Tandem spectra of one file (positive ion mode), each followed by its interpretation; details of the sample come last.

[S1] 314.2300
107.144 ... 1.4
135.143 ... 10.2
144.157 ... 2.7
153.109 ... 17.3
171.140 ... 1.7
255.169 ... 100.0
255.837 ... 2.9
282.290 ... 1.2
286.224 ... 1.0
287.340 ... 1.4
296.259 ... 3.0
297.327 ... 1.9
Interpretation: Best ion formula, uncertain: C17H32NO4+. A better scan would help confirm this. Some main peaks are unassigned, so the spectrum may be mixed. Observed at 653 s.

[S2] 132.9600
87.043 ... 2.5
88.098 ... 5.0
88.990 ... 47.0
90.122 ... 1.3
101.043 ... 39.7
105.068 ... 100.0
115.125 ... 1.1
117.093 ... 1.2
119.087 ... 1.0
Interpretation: Reads as inorganic or metal-containing ion. A better scan would help confirm this. Observed at 664 s.

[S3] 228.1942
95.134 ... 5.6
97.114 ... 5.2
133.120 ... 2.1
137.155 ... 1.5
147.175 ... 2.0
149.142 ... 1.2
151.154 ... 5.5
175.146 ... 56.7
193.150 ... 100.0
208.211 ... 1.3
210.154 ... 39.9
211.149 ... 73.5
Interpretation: Best ion formula, uncertain: C13H26NO2+. A better scan would help confirm this. Some main peaks are unassigned, so the spectrum may be mixed. Observed at 666 s.

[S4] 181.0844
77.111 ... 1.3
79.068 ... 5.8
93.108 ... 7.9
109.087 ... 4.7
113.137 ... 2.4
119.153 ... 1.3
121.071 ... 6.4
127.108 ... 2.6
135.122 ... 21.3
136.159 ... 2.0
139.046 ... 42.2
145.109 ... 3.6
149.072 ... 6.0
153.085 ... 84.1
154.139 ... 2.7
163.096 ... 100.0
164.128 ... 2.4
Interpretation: Best ion formula, uncertain: C10H13O3+. A better scan would help confirm this. Some main peaks are unassigned, so the spectrum may be mixed. Observed at 668 s.

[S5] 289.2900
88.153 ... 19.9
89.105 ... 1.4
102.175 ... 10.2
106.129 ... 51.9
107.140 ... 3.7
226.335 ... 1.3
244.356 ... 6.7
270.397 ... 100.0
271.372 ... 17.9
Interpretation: Best ion formula, uncertain: C17H38NO2+. The selected precursor is its M+1 isotope peak. Observed at 669 s.

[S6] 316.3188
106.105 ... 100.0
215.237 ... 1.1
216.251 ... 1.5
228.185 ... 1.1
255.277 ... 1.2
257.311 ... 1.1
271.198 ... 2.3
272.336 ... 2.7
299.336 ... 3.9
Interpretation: Best ion formula, uncertain: C19H42NO2+. A better scan would help confirm this. Some main peaks are unassigned, so the spectrum may be mixed. Observed at 672 s.

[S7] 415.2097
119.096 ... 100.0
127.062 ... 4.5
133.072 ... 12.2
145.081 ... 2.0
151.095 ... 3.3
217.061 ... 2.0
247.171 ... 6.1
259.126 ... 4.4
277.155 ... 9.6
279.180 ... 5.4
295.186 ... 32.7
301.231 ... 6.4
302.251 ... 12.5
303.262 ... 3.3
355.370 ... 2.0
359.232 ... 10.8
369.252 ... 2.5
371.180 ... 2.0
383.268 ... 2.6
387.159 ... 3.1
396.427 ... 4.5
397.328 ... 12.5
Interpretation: Best ion formula, uncertain: C24H31O6+. A better scan would help confirm this. Some main peaks are unassigned, so the spectrum may be mixed. Observed at 693 s.

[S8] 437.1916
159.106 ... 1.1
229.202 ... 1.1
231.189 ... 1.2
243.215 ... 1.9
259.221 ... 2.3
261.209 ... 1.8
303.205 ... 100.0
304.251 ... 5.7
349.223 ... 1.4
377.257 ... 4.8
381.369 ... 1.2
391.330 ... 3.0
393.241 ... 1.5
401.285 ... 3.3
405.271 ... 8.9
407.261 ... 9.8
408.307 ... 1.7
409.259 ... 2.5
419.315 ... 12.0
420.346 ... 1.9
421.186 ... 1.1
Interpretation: Best ion formula, uncertain: C24H30NaO6+. Another ion of the same compound would help confirm this. Some main peaks are unassigned, so the spectrum may be mixed. Observed at 693 s.

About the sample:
Organism or sample type: Homo sapiens
Instrument: LTQ Orbitrap Velos (Thermo Scientific)
Material: maternal plasma
Dataset: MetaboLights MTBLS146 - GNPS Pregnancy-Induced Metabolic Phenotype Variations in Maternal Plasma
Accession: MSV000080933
